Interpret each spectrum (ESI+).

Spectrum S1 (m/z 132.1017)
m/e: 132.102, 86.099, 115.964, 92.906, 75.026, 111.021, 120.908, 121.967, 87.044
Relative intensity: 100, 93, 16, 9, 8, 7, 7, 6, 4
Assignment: The ion is C6H14NO2+. This scan alone may not settle the call. RT = 10.6 min

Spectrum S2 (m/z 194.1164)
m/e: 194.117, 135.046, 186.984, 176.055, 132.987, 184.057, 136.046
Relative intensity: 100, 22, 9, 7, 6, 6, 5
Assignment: Tentative composition C11H16NO2+. This scan alone may not settle the call. RT = 10.3 min

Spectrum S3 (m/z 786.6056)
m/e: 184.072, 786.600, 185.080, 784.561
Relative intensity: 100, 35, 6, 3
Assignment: Tentative composition C44H85NO8P+. Likely class: Glycerophospholipids. RT = 10.7 min.
Peak assignments: 786.600: precursor; 185.080: C9H13O4+; 184.072: C5H15NO4P+

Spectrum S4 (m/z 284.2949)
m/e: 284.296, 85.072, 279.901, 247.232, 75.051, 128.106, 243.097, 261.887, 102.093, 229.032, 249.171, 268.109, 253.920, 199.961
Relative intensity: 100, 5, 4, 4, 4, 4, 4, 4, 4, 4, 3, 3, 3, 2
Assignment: Tentative composition C18H38NO+. RT = 10.5 min

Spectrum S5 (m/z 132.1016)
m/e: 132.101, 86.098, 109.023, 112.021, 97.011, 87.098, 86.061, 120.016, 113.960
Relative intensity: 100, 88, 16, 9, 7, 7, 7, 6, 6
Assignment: The ion is C6H14NO2+. This scan alone may not settle the call. RT = 10.2 min

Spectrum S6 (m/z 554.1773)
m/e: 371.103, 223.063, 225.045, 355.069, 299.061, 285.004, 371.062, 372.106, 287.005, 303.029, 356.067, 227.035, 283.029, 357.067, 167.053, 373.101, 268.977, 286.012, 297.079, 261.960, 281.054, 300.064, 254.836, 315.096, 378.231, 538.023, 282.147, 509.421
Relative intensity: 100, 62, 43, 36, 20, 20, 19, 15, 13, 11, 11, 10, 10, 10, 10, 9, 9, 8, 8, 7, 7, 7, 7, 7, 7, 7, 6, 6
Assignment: Likely siloxane background ion. RT = 10.6 min

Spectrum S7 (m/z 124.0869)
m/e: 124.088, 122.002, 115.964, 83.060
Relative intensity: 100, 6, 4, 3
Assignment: The ion is C6H10N3+. This scan alone may not settle the call. RT = 10.1 min

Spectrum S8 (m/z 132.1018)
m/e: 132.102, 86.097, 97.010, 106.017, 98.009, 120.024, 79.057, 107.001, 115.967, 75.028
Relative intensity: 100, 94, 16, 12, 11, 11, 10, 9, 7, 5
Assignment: Tentatively Leucine, CC(C)CC(N)C(=O)O or a related isomer (C6H13NO2, [M+H]+). Likely class: Carboxylic acids and derivatives. RT = 10.6 min.
Peak assignments: 132.102: precursor; 86.097: C5H12N+ (CH2O2 lost)
Ranked candidates for C6H13NO2 [M+H]+: Leucine, CC(C)CC(N)C(=O)O 0.51; Isoleucine, CCC(C)C(N)C(=O)O 0.07; none of these 0.42

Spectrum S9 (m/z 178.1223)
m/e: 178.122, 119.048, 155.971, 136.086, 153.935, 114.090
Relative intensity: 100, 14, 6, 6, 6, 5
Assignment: C11H16NO+; most likely C11H15NO as [M+H]+. No structure assigned. RT = 9.8 min.
Peak assignments: 178.122: precursor; 119.048: C8H7O+ (C3H9N lost); 114.090: C6H12NO+ (C5H4 lost)

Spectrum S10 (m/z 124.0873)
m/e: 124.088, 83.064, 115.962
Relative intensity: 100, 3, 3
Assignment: The ion is C6H10N3+. This scan alone may not settle the call. RT = 10.7 min

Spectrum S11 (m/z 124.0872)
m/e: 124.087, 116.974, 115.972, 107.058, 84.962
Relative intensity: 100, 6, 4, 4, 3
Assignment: The ion is C6H10N3+. This scan alone may not settle the call. RT = 10.7 min

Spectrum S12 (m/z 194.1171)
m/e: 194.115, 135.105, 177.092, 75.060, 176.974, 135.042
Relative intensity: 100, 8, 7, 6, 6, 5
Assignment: C11H16NO2+; most likely C11H15NO2 as [M+H]+. No structure assigned. RT = 10.3 min.
Peak assignments: 194.115: precursor; 177.092: C11H13O2+ (NH3 lost); 135.042: C8H7O2+ (C3H9N lost)
Ranked candidates for C11H15NO2 [M+H]+: 1,3-Benzodioxolylbutanamine, CCC(N)Cc1ccc2c(c1)OCO2 0.09; 4-amino-1-(3-methoxyphenyl)butan-1-one, COc1cccc(C(=O)CCCN)c1 0.03; 4-hydroxy-2-methyl-3-propan-2-ylbenzamide, Cc1c(C(N)=O)ccc(O)c1C(C)C 0.03; none of these 0.85

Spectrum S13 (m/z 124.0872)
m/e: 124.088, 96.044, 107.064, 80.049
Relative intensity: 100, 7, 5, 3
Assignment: C6H10N3+; most likely C6H9N3 as [M+H]+. No structure assigned. RT = 10.2 min

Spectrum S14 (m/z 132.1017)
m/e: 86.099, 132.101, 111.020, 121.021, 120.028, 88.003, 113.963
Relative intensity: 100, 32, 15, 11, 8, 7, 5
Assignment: The ion is C6H14NO2+. This scan alone may not settle the call. RT = 9.9 min

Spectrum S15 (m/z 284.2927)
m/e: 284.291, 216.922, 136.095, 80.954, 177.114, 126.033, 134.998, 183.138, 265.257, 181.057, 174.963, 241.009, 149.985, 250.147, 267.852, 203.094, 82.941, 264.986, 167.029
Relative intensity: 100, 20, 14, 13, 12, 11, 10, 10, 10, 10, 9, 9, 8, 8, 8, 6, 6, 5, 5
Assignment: Tentative composition C18H38NO+. This scan alone may not settle the call. RT = 10.6 min

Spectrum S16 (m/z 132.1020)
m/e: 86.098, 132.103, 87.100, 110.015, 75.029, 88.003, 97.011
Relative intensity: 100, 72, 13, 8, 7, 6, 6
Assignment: The ion is C6H14NO2+. This scan alone may not settle the call. RT = 10.6 min

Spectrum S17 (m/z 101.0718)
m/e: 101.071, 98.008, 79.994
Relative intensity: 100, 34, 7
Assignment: Tentative composition C4H9N2O+. This scan alone may not settle the call. RT = 10.7 min

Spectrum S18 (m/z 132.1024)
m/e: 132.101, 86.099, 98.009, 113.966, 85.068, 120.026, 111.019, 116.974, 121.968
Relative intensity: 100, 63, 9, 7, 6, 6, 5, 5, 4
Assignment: The ion is C6H14NO2+. This scan alone may not settle the call. RT = 10.2 min

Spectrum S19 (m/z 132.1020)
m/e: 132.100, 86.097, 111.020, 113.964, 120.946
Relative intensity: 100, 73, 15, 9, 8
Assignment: Tentatively Leucine, CC(C)CC(N)C(=O)O or a related isomer (C6H13NO2, [M+H]+). Likely class: Carboxylic acids and derivatives. RT = 10.0 min.
Peak assignments: 132.100: precursor; 86.097: C5H12N+ (CH2O2 lost)
Ranked candidates for C6H13NO2 [M+H]+: Leucine, CC(C)CC(N)C(=O)O 0.55; Isoleucine, CCC(C)C(N)C(=O)O 0.06; none of these 0.39

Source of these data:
Mass spectrometer: maXis
Run type: blank
Project: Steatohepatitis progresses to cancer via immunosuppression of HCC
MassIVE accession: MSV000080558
